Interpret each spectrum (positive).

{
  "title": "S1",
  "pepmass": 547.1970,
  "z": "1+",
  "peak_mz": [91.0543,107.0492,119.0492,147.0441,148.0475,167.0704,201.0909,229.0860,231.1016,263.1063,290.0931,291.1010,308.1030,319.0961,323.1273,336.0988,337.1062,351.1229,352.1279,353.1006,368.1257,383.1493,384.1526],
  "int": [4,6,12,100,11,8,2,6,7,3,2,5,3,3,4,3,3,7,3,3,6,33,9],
  "ion": ["","C7H7O+","C8H7O+","C9H7O2+","","C9H11O3+","","C14H13O3+","C14H15O3+","","","C19H15O3+","","","C20H19O4+","","","C21H19O5+","","","","C22H23O6+",""]
}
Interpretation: C31H31O9+; most likely C31H30O9 as [M+H]+. No structure assigned. RT 4.4 min.

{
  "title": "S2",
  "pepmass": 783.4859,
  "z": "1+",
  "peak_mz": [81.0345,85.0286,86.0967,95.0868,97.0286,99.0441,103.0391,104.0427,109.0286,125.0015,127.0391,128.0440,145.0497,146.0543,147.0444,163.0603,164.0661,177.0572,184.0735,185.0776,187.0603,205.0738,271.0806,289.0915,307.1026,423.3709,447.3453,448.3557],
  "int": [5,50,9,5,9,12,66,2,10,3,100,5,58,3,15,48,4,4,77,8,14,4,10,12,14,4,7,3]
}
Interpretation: Low-mass fragments fit 103.0391 C4H7O3+, 86.0967 C5H12N+, 85.0286 C4H5O2+, 81.0345 C5H5O+. RT 4.4 min.

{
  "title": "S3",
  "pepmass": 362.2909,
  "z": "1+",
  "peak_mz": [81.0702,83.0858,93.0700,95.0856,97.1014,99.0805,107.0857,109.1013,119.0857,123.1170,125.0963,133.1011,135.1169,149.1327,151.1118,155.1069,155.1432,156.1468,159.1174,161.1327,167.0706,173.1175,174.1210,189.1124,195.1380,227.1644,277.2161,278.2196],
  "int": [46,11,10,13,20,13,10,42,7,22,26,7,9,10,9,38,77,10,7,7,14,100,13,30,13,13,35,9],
  "ion": ["C6H9+","C6H11+","C7H9+","C7H11+","C7H13+","C6H11O+","C8H11+","C8H13+","C9H11+","C9H15+","C8H13O+","C10H13+","C10H15+","C11H17+","C10H15O+","C9H15O2+","C10H19O+","","C12H15+","C12H17+","C9H11O3+","C9H17O3+","","C9H17O4+","C12H19O2+","","C18H29O2+",""]
}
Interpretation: Tentatively the lipid FA 19:1;O3 (C19H36O5, [M+NH4]+). RT 4.4 min.

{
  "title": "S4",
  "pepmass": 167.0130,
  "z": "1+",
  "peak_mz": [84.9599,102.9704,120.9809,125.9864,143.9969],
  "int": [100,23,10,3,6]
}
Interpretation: Likely inorganic or metal-containing ion. RT 4.4 min.

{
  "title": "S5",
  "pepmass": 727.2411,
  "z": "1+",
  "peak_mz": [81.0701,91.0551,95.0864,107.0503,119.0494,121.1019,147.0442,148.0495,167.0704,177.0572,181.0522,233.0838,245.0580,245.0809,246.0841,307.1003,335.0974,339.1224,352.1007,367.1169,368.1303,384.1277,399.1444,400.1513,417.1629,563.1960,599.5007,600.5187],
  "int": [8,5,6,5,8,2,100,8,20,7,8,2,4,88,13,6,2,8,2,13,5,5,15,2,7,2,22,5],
  "ion": ["C6H9+","C7H7+","C7H11+","","C8H7O+","","C9H7O2+","","C9H11O3+","","","","","C14H13O4+","","","","C20H19O5+","","C21H19O6+","","","C22H23O7+","","","","",""]
}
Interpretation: C40H39O13+; most likely C40H38O13 as [M+H]+. No structure assigned. RT 4.5 min.
Candidates for C40H38O13 [M+H]+, with the chance of each: COc1cc(C2OC(c3cc(OC)c(O)c(OC)c3)C(COC(=O)C=Cc3ccc(O)cc3)C2COC(=O)C=Cc2ccc(O)cc2)cc(C=O)c1O: 0.10; none of these: 0.90

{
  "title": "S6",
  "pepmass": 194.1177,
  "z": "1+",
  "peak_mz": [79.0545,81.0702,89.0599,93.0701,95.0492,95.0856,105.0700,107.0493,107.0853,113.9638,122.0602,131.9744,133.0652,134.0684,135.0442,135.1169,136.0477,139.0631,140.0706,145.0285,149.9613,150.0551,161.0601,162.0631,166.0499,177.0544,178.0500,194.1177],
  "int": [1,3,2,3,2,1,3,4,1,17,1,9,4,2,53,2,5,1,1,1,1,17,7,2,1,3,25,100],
  "ion": ["","C6H9+","","C7H9+","","","C8H9+","C7H7O+","","","","","C9H9O+","","C8H7O2+","","","","","","","C8H8NO2+","","","","","","C11H16NO2+ (precursor)"]
}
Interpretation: C11H16NO2+; most likely C11H15NO2 as [M+H]+. No structure assigned. RT 4.5 min.

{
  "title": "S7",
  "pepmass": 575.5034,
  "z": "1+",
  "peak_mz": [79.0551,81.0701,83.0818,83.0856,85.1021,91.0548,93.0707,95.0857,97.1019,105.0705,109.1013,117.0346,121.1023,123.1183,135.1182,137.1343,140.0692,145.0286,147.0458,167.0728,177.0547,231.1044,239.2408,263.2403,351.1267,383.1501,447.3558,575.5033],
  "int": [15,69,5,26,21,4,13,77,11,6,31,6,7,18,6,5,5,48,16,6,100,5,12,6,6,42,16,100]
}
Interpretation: Low-mass fragments fit 121.1023 C9H13+, 109.1013 C8H13+, 105.0705 C8H9+, 97.1019 C7H13+, 95.0857 C7H11+, 93.0707 C7H9+, 85.1021 C6H13+, 83.0856 C6H11+, 81.0701 C6H9+, 79.0551 C6H7+. RT 4.5 min.

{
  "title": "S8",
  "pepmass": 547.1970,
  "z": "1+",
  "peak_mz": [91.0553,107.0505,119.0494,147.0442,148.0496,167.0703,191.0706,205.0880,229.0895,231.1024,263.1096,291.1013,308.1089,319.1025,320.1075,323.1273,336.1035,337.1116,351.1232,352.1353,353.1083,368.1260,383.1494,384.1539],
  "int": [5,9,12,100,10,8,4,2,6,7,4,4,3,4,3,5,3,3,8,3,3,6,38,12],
  "ion": ["C7H7+","","C8H7O+","C9H7O2+","","C9H11O3+","C11H11O3+","","","C14H15O3+","","C19H15O3+","","","","C20H19O4+","","","C21H19O5+","","","","C22H23O6+",""]
}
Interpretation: C31H31O9+; most likely C31H30O9 as [M+H]+. No structure assigned. RT 4.5 min.

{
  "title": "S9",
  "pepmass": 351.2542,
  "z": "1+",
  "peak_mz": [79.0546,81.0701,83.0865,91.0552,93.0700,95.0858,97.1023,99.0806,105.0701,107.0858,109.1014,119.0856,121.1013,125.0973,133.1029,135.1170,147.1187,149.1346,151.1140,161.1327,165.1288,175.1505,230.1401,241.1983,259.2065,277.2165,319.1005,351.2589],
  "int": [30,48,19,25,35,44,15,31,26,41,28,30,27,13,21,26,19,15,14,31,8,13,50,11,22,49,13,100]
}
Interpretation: Low-mass fragments fit 161.1327 C12H17+, 135.1170 C10H15+, 121.1013 C9H13+, 119.0856 C9H11+, 109.1014 C8H13+, 107.0858 C8H11+, 105.0701 C8H9+, 97.1023 C7H13+, 95.0858 C7H11+, 93.0700 C7H9+, 91.0552 C7H7+, 83.0865 C6H11+, 81.0701 C6H9+, 79.0546 C6H7+. Possible markers: 91.0552 (benzyl or tropylium). RT 4.5 min.

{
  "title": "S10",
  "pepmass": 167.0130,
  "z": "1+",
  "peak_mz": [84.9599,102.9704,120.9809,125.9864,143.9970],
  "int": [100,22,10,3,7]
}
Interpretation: Likely inorganic or metal-containing ion. RT 4.5 min.

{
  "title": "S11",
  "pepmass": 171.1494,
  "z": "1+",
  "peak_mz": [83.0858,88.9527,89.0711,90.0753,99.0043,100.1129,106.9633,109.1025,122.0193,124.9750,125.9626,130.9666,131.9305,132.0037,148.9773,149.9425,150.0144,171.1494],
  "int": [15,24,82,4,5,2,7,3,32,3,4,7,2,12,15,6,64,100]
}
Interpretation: Best ion formula, uncertain: C9H19N2O+. This spectrum alone may not be enough to confirm it. RT 4.5 min.

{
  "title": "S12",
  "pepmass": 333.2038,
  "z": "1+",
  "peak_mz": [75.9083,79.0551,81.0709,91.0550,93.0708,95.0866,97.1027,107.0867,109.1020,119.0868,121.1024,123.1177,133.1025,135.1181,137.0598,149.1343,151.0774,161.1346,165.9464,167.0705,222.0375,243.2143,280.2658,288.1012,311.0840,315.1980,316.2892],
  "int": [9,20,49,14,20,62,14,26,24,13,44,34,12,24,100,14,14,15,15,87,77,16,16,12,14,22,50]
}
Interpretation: Low-mass fragments fit 123.1177 C9H15+, 109.1020 C8H13+, 95.0866 C7H11+, 93.0708 C7H9+, 91.0550 C7H7+, 81.0709 C6H9+, 79.0551 C6H7+. RT 4.5 min.

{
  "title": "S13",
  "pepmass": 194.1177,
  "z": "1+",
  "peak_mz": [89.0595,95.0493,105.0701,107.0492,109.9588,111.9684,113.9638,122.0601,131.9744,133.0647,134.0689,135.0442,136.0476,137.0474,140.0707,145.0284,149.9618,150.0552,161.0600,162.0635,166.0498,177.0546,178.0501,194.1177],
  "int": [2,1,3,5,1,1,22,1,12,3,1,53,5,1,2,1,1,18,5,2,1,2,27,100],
  "ion": ["","","C8H9+","C7H7O+","","","","","","C9H9O+","","C8H7O2+","","","C7H10NO2+","","","C8H8NO2+","","","","","","C11H16NO2+ (precursor)"]
}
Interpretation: C11H16NO2+; most likely C11H15NO2 as [M+H]+. No structure assigned. RT 4.6 min.

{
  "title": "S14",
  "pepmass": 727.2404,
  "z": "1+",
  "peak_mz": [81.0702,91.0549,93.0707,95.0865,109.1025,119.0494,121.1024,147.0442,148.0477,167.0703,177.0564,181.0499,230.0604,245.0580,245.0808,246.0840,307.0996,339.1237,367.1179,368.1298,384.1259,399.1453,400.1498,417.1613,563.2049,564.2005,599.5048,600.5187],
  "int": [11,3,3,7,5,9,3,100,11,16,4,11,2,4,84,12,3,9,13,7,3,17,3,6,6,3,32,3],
  "ion": ["C6H9+","","","C7H11+","","C8H7O+","","C9H7O2+","","C9H11O3+","","C9H9O4+","","","C14H13O4+","","","C20H19O5+","C21H19O6+","","","C22H23O7+","","","C35H31O7+","","",""]
}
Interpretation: C40H39O13+; most likely C40H38O13 as [M+H]+. No structure assigned. RT 4.6 min.
Candidates for C40H38O13 [M+H]+, with the chance of each: COc1cc(C2OC(c3cc(OC)c(O)c(OC)c3)C(COC(=O)C=Cc3ccc(O)cc3)C2COC(=O)C=Cc2ccc(O)cc2)cc(C=O)c1O: 0.10; none of these: 0.90

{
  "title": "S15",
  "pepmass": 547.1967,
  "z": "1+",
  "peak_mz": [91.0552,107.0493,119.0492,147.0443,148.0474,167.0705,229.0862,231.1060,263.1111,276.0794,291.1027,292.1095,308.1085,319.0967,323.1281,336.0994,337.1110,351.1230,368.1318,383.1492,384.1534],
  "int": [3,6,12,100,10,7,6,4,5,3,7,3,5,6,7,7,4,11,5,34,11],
  "ion": ["","C7H7O+","C8H7O+","C9H7O2+","","C9H11O3+","C14H13O3+","","C11H19O7+","","C19H15O3+","","","C20H15O4+","C20H19O4+","","","C21H19O5+","","C22H23O6+",""]
}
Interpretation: C31H31O9+; most likely C31H30O9 as [M+H]+. No structure assigned. RT 4.6 min.

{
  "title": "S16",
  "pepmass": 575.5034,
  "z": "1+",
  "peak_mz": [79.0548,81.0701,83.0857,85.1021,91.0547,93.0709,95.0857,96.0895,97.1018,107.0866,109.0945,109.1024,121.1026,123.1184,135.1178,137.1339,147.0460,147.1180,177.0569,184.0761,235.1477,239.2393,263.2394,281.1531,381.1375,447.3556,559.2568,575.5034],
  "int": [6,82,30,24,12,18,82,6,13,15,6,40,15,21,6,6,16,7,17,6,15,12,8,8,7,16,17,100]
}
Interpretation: Low-mass fragments fit 135.1178 C10H15+, 107.0866 C8H11+, 97.1018 C7H13+, 95.0857 C7H11+, 93.0709 C7H9+, 91.0547 C7H7+, 85.1021 C6H13+, 83.0857 C6H11+, 81.0701 C6H9+, 79.0548 C6H7+. RT 4.6 min.

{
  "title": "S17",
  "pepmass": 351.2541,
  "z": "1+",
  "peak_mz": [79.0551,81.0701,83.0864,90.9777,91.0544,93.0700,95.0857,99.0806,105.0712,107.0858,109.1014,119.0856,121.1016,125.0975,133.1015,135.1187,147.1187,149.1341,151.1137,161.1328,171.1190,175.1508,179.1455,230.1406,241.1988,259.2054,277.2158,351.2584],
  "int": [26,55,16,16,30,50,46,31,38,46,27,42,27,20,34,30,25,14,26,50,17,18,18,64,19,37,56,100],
  "ion": ["C6H7+","C6H9+","C6H11+","","C7H7+","C7H9+","C7H11+","C6H11O+","","C8H11+","C8H13+","C9H11+","C9H13+","","C10H13+","","","","","C12H17+","","","","","","C18H27O+","C18H29O2+",""]
}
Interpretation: C21H35O4+; most likely C21H34O4 as [M+H]+. No structure assigned. RT 4.6 min.

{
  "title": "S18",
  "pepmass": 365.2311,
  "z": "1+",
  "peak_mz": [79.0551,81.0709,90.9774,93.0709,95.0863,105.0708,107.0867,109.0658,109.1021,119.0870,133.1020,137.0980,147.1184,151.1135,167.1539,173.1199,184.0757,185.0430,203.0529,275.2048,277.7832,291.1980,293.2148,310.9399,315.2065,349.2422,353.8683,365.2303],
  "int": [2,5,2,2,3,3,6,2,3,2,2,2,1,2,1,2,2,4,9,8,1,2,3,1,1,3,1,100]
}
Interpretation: Best ion formula, uncertain: C19H34NaO5+. Another ion of the same compound would help confirm this. RT 4.6 min.

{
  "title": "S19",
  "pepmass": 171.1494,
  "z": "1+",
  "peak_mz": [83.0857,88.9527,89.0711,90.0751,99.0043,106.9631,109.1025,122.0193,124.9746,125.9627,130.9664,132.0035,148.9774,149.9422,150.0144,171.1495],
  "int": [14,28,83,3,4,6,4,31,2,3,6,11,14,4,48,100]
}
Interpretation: Best ion formula, uncertain: C9H19N2O+. This spectrum alone may not be enough to confirm it. RT 4.6 min.

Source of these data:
Source: Zea mays
Mass spectrometer: Q-Exactive
Preparation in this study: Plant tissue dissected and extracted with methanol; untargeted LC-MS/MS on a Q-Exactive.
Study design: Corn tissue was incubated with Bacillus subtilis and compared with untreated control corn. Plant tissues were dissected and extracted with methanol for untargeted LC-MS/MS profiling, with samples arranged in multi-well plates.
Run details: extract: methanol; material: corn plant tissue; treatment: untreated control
Study: Corn-Bacillus Interaction V
MassIVE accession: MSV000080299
